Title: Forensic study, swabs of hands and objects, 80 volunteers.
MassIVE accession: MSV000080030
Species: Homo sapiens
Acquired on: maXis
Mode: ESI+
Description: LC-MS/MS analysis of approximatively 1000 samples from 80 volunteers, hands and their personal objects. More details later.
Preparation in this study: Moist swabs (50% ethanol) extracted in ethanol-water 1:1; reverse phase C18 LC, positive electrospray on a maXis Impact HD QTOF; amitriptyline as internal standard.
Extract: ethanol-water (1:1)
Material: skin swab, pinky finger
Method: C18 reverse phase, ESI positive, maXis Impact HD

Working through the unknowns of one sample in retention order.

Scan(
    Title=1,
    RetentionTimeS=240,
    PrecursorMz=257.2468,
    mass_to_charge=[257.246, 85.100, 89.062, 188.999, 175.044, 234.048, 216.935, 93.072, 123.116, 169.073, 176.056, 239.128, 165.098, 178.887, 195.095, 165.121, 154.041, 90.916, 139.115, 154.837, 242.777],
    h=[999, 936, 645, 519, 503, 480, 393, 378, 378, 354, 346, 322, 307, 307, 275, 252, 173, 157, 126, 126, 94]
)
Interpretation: C16H33O2+; most likely C16H32O2 as [M+H]+. No structure assigned. Much of the strong signal is not assigned to this ion.

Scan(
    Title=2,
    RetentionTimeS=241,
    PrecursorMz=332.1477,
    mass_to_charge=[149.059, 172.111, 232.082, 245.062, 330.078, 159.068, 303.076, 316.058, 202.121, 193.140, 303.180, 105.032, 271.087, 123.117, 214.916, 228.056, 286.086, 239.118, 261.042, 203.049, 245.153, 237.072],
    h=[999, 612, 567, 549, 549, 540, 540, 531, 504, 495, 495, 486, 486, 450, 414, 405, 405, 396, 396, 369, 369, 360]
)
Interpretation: Ion formula probably C18H22NO5+. Much of the strong signal is not assigned to this ion.

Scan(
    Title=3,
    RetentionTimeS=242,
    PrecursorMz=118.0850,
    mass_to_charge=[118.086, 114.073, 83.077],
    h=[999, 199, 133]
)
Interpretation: Ion formula probably C5H12NO2+. This scan alone may not settle the call.

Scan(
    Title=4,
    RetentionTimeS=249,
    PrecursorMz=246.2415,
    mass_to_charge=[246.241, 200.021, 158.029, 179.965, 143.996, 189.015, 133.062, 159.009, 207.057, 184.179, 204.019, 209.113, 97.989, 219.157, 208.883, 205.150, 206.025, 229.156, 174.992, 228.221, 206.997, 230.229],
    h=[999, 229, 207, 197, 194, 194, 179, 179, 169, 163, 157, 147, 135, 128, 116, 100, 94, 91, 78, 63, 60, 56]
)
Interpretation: Ion formula probably C14H32NO2+. Much of the strong signal is not assigned to this ion.

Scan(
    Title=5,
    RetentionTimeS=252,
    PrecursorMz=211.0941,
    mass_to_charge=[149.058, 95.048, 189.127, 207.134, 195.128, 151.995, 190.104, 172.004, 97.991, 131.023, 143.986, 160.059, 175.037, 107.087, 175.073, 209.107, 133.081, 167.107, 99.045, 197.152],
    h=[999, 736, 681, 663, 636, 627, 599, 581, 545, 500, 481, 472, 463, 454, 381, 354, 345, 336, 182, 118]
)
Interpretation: Losses from the precursor: 2 H2O to 175.073. By mass alone: 99.045 C5H7O2+. No confident formula. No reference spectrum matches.

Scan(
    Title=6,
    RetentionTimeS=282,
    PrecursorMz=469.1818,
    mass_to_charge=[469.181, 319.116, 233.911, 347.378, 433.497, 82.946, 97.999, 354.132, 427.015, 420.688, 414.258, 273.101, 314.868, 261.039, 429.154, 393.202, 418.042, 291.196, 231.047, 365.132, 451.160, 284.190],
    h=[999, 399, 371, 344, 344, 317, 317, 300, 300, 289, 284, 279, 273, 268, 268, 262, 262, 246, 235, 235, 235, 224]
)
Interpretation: Ion formula probably C24H30NaO8+. Much of the strong signal is not assigned to this ion.

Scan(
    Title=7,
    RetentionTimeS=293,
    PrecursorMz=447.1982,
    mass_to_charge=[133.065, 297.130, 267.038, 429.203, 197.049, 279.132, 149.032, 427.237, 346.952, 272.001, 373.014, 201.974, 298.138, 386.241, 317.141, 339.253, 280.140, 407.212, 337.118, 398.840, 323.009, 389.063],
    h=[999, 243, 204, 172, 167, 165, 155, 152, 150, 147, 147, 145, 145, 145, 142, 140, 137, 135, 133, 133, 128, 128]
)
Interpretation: [M+Na]+ of C22H32O8; a weak lead is Didrovaltrate, CC(=O)OC1CC2C(COC(=O)CC(C)C)=COC(OC(=O)CC(C)C)C2C12CO2 or something close to it. Much of the strong signal is not assigned to this ion.

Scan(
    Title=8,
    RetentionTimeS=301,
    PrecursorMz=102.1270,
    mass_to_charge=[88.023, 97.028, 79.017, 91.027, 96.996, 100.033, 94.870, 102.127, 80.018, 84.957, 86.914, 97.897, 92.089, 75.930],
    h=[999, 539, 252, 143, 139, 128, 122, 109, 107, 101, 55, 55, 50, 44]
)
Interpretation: Ion formula probably C6H16N+. The call may need more than this one scan. Much of the strong signal is not assigned to this ion.

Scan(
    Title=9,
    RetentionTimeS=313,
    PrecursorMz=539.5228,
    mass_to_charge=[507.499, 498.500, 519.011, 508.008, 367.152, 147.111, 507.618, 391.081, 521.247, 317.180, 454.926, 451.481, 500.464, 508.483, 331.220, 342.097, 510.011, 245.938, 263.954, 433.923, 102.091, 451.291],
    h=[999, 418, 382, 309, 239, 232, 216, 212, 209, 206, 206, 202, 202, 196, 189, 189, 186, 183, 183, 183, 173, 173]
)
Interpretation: Losses from the precursor: CH5N to 508.483, CH4O to 507.499. By mass alone: 147.111 C6H15N2O2+. No confident formula. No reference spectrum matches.

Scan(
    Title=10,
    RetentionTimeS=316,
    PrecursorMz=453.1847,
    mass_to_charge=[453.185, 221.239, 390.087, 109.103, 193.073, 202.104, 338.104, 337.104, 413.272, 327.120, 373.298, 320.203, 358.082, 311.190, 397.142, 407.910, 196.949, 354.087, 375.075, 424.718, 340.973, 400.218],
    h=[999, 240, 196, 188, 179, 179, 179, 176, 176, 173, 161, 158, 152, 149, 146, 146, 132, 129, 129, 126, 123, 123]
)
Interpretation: Ion formula probably C24H30NaO7+. Another ion of the same compound would help confirm this. Much of the strong signal is not assigned to this ion.

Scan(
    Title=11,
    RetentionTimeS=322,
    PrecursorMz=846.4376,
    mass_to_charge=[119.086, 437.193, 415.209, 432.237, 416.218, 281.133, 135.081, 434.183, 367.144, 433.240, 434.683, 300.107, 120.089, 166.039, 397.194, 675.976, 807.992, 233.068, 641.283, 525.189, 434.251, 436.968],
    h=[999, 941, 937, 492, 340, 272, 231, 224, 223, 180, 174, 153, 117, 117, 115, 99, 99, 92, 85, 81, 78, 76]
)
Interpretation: By mass alone: 135.081 C9H11O+, 119.086 C9H11+. No confident formula. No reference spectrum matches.

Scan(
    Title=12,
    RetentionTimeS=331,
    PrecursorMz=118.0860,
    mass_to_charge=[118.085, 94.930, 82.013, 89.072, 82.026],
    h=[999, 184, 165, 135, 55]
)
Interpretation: Ion formula probably C5H12NO2+.

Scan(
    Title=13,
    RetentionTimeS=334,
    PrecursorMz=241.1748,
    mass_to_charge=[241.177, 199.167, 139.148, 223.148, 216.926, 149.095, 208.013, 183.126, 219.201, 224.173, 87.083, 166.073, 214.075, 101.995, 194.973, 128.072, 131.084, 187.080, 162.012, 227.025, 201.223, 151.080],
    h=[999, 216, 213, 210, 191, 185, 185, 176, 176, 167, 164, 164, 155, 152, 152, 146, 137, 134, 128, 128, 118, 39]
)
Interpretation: Ion formula probably C12H26NaO3+. Another ion of the same compound would help confirm this. Much of the strong signal is not assigned to this ion.

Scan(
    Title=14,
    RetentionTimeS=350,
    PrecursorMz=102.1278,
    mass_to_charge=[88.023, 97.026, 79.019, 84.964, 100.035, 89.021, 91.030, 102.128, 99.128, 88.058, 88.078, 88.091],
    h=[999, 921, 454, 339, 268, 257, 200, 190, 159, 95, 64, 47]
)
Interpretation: Ion formula probably C6H16N+. Much of the strong signal is not assigned to this ion.

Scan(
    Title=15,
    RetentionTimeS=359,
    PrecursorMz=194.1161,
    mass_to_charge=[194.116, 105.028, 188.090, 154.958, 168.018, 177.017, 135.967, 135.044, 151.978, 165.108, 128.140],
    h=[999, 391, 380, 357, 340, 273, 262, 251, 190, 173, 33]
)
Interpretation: Ion formula probably C11H16NO2+. This scan alone may not settle the call. Much of the strong signal is not assigned to this ion.

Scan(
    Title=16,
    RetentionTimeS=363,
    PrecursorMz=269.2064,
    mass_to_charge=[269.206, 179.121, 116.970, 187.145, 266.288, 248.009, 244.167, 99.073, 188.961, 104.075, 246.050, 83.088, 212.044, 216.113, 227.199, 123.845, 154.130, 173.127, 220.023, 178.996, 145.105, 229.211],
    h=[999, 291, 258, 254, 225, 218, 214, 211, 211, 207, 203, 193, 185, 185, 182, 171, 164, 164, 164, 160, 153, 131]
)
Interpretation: Ion formula probably C14H30NaO3+. Another ion of the same compound would help confirm this. Much of the strong signal is not assigned to this ion.

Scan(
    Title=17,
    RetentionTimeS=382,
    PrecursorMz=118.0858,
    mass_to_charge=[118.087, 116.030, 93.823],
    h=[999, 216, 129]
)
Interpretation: Ion formula probably C5H12NO2+. This scan alone may not settle the call.

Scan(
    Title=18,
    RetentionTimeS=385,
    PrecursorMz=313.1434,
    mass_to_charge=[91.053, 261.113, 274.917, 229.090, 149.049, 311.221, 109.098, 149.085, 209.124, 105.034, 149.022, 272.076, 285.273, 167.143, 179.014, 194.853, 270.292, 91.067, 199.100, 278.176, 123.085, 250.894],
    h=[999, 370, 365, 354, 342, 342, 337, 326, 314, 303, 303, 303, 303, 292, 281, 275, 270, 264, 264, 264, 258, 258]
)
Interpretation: Ion formula probably C19H21O4+. Much of the strong signal is not assigned to this ion.

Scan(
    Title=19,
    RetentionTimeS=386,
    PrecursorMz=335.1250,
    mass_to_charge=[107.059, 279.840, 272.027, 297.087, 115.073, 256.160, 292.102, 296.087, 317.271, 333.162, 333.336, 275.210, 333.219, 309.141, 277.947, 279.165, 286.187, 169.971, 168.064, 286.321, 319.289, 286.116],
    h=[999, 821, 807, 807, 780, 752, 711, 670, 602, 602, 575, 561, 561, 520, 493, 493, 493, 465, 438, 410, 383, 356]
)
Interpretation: Ion formula C19H20NaO4+; adduct and structure open. Another ion of the same compound would help confirm this. Much of the strong signal is not assigned to this ion.

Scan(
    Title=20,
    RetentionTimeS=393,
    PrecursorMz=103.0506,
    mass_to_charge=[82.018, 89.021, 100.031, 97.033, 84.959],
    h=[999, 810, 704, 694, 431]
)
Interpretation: Ion formula probably C3H7N2O2+. This scan alone may not settle the call. Much of the strong signal is not assigned to this ion.

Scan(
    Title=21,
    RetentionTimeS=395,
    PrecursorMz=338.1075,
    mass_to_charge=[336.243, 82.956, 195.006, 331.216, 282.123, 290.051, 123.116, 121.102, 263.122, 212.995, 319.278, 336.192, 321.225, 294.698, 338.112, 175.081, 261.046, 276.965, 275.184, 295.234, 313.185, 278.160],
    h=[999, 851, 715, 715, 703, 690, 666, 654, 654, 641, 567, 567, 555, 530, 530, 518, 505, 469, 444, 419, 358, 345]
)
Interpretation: By mass alone: 123.116 C9H15+, 121.102 C9H13+. No confident formula. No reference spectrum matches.

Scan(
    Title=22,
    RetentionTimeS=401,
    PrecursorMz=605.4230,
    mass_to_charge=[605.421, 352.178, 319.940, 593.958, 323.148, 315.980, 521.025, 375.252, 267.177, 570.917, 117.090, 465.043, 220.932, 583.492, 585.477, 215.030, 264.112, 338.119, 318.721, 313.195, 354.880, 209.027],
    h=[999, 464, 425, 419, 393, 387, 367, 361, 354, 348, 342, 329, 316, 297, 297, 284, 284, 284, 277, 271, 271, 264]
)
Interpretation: Ion formula probably C30H62NaO10+. Another ion of the same compound would help confirm this. Much of the strong signal is not assigned to this ion.
